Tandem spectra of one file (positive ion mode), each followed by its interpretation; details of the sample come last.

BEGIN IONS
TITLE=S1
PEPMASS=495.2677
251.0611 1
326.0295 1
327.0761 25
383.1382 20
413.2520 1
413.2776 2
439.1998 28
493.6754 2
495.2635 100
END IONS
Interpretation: The ion is C30H40O4P+. Retention 7.6 min.
Fragment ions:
- m/z 495.2635 precursor
- m/z 383.1382 C22H24O4P+
- m/z 327.0761 C18H16O4P+

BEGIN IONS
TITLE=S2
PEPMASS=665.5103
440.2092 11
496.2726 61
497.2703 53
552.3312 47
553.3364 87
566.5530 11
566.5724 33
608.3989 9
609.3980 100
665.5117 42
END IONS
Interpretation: The ion is C41H70NaO5+. Another ion of the same compound would help confirm this. Retention 7.6 min.

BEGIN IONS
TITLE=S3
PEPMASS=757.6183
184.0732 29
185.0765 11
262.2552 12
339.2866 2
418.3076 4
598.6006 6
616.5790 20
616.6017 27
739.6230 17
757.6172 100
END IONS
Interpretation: Tentative composition C43H86N2O6P+. Retention 7.6 min.
Fragment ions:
- m/z 757.6172 precursor
- m/z 616.6017 C41H78NO2+
- m/z 616.5790 C37H79NO3P+
- m/z 418.3076 C22H45NO4P+
- m/z 184.0732 C5H15NO4P+

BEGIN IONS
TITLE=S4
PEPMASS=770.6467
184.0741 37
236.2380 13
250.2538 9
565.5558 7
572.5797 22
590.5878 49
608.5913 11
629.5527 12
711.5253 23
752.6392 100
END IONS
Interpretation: Losses from the precursor: H2O to 752.6392, C6H10O5 to 608.5913, C6H12O6 to 590.5878. Retention 7.6 min.

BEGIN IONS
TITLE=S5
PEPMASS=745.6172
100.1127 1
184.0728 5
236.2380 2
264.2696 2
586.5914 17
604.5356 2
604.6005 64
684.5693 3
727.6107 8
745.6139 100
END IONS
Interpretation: Losses from the precursor: H2O to 727.6107, C2H8NO4P to 604.6005. Tentative formulas, best first: C42H86N2O6P+ (score 0.18, explains 96%). Retention 7.8 min.

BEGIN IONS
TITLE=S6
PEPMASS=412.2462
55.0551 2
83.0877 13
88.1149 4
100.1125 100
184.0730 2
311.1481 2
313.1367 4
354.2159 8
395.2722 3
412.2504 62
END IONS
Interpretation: Low-mass fragments fit 100.1125 C6H14N+. Tentative formulas, best first: C18H39NO7P+ (score 0.29, explains 65%). Retention 8.0 min.

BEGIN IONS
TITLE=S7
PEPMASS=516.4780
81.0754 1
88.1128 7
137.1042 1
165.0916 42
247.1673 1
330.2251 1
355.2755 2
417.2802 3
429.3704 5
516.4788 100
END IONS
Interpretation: Tentative composition C34H62NO2+. Retention 8.0 min.
Fragment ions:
- m/z 516.4788 precursor
- m/z 429.3704 C29H49O2+ (loss of C5H13N)
- m/z 165.0916 C10H13O2+
- m/z 88.1128 C5H14N+

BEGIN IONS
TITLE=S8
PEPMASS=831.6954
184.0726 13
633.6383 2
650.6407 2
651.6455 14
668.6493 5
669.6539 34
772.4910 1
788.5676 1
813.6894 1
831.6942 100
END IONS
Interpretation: A weak lead: SM 42:1;O3, C47H95N2O7P, [M+H]+. This scan alone may not settle the call. Retention 8.1 min.
Fragment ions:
- m/z 831.6942 precursor
- m/z 651.6455 C46H83O+
- m/z 184.0726 C5H15NO4P+

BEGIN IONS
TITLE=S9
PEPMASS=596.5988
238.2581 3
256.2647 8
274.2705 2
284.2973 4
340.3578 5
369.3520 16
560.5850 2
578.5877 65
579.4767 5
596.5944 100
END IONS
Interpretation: Probably Cer 38:0;O2, C38H77NO3, as [M+H]+. Retention 8.1 min.
Fragment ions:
- m/z 596.5944 precursor
- m/z 578.5877 C38H76NO2+ (loss of H2O)
- m/z 340.3578 C22H46NO+
- m/z 256.2647 C16H34NO+

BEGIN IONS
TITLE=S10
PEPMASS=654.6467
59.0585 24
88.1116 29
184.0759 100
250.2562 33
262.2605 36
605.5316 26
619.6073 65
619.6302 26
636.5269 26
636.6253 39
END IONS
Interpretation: Losses from the precursor: H2O + NH3 to 619.6073. Low-mass fragments fit 88.1116 C5H14N+. Retention 8.1 min.

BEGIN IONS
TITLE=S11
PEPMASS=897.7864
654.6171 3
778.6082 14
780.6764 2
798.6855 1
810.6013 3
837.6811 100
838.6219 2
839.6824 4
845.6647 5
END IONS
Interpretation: Tentative composition C53H105N2O8+. This scan alone may not settle the call. Much of the strong signal is not assigned to this ion. Retention 8.2 min.

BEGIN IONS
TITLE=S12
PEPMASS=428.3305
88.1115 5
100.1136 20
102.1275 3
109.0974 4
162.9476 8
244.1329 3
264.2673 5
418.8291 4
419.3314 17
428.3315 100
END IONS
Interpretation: Low-mass fragments fit 102.1275 C6H16N+, 88.1115 C5H14N+. Retention 8.2 min.

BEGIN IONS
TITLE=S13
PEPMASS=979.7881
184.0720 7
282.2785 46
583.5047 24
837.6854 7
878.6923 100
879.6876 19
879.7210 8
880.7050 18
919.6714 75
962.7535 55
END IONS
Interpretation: Tentative composition C57H108N2O8P+. This scan alone may not settle the call. Retention 8.3 min.
Structure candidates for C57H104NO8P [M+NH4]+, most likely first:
- CCC=CCC=CCC=CCC=CCC=CCCCCCCCCCCCCCCCCCCCC(=O)OCC(O)COP(=O)(O)OCCNC(=O)CCCCCCCCCCCCCCC (0.14)
- CCCCCC=CCC=CCC=CCC=CCC=CCCC(=O)OC(COCCCCCCCCCCCCCC)COP(=O)(O)OCCNC(=O)CCCCCCCCCCCCCCC (0.09)
- CCC=CCC=CCC=CCC=CCC=CCCCC(=O)OC(COCCCCCCCCCCCCCCCC)COP(=O)(O)OCCNC(=O)CCCCCCCCCCCCCCC (0.04)
- CCC=CCC=CCC=CCC=CCCCCC(=O)OC(COCCCCCCCCCCC=CCCCCCC)COP(=O)(O)OCCNC(=O)CCCCCCCCCCCCCCC (0.03)
- something else (0.70)
Fragment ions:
- m/z 962.7535 C57H105NO8P+ (loss of NH3)
- m/z 879.6876 C52H96O8P+
- m/z 282.2785 C18H36NO+
- m/z 184.0720 C5H15NO4P+

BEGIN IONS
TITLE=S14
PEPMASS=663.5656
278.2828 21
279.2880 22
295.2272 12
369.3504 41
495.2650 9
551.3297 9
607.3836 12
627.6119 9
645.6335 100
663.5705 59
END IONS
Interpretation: Tentative composition C45H75O3+. This scan alone may not settle the call. Retention 8.5 min.

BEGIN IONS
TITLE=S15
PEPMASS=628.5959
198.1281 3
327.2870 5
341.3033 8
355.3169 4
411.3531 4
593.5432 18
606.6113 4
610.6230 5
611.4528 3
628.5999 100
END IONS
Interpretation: The ion is C40H79NNaO2+. Another ion of the same compound would help confirm this. Retention 8.6 min.

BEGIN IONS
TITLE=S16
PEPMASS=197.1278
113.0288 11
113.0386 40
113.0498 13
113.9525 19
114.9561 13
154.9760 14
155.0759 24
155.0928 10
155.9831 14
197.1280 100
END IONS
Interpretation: Tentative composition C10H17N2O2+. This scan alone may not settle the call. Retention 8.6 min.

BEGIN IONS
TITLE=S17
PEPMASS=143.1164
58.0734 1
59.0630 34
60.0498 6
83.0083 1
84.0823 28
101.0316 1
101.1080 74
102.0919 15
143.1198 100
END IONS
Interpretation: Low-mass fragments fit 101.1080 C5H13N2+. Retention 8.7 min.

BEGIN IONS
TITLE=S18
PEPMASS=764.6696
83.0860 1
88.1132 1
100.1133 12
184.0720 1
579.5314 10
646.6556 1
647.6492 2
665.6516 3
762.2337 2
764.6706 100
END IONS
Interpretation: Low-mass fragments fit 88.1132 C5H14N+, 83.0860 C6H11+. Retention 8.7 min.

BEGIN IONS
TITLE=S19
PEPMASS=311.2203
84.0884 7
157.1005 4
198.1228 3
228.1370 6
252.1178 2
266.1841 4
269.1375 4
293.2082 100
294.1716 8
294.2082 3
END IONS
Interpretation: Tentative composition C18H31O4+. This scan alone may not settle the call. Retention 8.8 min.

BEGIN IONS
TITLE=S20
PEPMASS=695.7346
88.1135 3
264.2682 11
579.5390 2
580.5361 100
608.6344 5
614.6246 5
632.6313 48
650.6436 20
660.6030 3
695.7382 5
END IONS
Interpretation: Likely inorganic or metal-containing ion. Retention 8.9 min.

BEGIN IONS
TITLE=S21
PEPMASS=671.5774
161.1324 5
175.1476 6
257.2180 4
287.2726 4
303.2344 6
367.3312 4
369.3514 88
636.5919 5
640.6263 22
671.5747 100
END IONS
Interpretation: A weak lead: CE 20:5, C47H74O2, [M+H]+. This scan alone may not settle the call. Retention 9.2 min.
Fragment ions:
- m/z 671.5747 precursor
- m/z 369.3514 C27H45+
- m/z 287.2726 C21H35+
- m/z 175.1476 C13H19+
- m/z 161.1324 C12H17+

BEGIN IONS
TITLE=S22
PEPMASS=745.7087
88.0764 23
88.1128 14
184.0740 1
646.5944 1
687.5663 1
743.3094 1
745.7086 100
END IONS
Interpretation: Low-mass fragments fit 88.1128 C5H14N+, 88.0764 C4H10NO+. Retention 9.2 min.

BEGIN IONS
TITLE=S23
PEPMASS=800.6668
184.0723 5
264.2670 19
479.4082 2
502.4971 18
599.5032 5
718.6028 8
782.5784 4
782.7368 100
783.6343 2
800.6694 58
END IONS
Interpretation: Tentative composition C50H88NO6+. The selected precursor is its M+2 isotope peak. Retention 9.4 min.

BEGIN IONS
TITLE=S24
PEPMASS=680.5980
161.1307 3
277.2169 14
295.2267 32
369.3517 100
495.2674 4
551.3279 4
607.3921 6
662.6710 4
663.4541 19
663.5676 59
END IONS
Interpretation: [M+NH4]+ of C45H74O3; a weak lead is CCCc1oc(CCCCCCCCC(=O)OC2CCC3(C)C(=CCC4C3CCC3(C)C(C(C)CCCC(C)C)CCC43)C2)c(C)c1C or something close to it. Retention 9.4 min.
Structure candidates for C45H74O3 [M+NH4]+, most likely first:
- CCCCCc1oc(CCCCCCC(=O)OC2CCC3(C)C(=CCC4C3CCC3(C)C(C(C)CCCC(C)C)CCC43)C2)c(C)c1C (0.14)
- CCCc1oc(CCCCCCCCC(=O)OC2CCC3(C)C(=CCC4C3CCC3(C)C(C(C)CCCC(C)C)CCC43)C2)c(C)c1C (0.10)
- something else (0.76)
Fragment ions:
- m/z 663.5676 C45H75O3+ (loss of NH3)
- m/z 369.3517 C27H45+
- m/z 295.2267 C18H31O3+
- m/z 277.2169 C18H29O2+

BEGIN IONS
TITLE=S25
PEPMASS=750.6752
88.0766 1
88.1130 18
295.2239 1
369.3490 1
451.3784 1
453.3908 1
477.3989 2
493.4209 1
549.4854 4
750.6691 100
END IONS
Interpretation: Low-mass fragments fit 88.1130 C5H14N+, 88.0766 C4H10NO+. Retention 9.4 min.

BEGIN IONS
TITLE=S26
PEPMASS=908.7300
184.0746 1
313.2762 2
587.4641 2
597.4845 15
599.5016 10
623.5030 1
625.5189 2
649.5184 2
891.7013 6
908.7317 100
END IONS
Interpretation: Ion C57H98NO7+, likely [M+NH4]+ of C57H94O7; structure open. Retention 9.4 min.
Fragment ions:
- m/z 908.7317 precursor
- m/z 891.7013 C57H95O7+ (loss of NH3)
- m/z 649.5184 C43H69O4+
- m/z 625.5189 C41H69O4+
- m/z 623.5030 C41H67O4+
- m/z 599.5016 C39H67O4+
- m/z 597.4845 C39H65O4+
- m/z 587.4641 C37H63O5+
- m/z 313.2762 C22H35N+•
- m/z 184.0746 C12H10NO+

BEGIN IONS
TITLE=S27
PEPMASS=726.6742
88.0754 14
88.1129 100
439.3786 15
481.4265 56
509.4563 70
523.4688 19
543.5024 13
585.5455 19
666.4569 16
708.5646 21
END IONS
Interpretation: Low-mass fragments fit 88.1129 C5H14N+, 88.0754 C4H10NO+. Retention 9.4 min.

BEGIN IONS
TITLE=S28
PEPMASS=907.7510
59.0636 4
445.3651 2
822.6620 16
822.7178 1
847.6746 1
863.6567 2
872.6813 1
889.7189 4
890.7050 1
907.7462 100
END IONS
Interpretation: Tentative composition C57H99N2O6+. Another ion of the same compound would help confirm this. Retention 9.6 min.
Fragment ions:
- m/z 907.7462 precursor
- m/z 889.7189 C57H95NO6+•
- m/z 822.6620 C52H88NO6+ (loss of C5H11N)

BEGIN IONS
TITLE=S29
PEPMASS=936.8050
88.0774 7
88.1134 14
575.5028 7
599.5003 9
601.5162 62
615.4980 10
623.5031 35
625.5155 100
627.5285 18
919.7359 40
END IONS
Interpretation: Tentative composition C60H106NO6+. Retention 9.6 min.
Fragment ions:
- m/z 625.5155 C41H69O4+
- m/z 623.5031 C41H67O4+
- m/z 615.4980 C39H67O5+
- m/z 601.5162 C39H69O4+
- m/z 599.5003 C39H67O4+
- m/z 575.5028 C37H67O4+

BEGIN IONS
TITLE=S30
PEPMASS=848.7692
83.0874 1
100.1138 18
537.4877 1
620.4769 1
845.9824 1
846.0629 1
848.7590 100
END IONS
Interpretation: The ion is C53H102NO6+. Retention 9.8 min.

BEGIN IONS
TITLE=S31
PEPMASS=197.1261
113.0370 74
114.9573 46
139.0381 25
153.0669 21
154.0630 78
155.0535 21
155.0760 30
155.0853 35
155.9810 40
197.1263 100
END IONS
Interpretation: No confident match or formula. Retention 9.9 min.

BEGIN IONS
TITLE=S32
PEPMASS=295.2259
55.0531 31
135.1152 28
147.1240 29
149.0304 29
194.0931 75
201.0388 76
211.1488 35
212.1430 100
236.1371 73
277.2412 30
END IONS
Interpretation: Low-mass fragments fit 147.1240 C5H15N4O+, 55.0531 C4H7+. Retention 9.9 min.

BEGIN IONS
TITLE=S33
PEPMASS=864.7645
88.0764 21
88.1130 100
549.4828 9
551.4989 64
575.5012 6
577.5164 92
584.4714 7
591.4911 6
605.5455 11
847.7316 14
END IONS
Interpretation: Low-mass fragments fit 88.1130 C5H14N+, 88.0764 C4H10NO+. Retention 10.1 min.

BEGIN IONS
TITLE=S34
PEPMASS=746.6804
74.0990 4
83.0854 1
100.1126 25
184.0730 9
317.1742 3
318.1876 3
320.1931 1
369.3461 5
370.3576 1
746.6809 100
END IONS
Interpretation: Low-mass fragments fit 100.1126 C6H14N+, 83.0854 C6H11+. Retention 10.5 min.

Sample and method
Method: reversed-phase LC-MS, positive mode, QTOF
Run type: pooled QC
Study: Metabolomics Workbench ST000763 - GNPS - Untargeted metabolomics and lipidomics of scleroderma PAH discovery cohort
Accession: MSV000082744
